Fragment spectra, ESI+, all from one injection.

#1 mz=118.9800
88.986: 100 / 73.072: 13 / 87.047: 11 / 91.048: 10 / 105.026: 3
Likely inorganic or metal-containing ion. A better scan would help confirm this. (p = 0.78). Retention time: 584 s.

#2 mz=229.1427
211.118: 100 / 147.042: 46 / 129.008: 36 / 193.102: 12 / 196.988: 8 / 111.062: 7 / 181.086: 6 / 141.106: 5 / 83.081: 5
Ion formula probably C12H21O4+. A better scan would help confirm this. Much of the strong signal is not assigned to this ion. Retention time: 583 s.

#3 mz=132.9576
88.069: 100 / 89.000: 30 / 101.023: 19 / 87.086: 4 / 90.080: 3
Likely inorganic or metal-containing ion. A better scan would help confirm this. (p = 0.76). Retention time: 584 s.

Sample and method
Source: Homo sapiens
Mass spectrometer: LTQ Orbitrap Velos (Thermo Scientific)
Material: maternal plasma
Dataset: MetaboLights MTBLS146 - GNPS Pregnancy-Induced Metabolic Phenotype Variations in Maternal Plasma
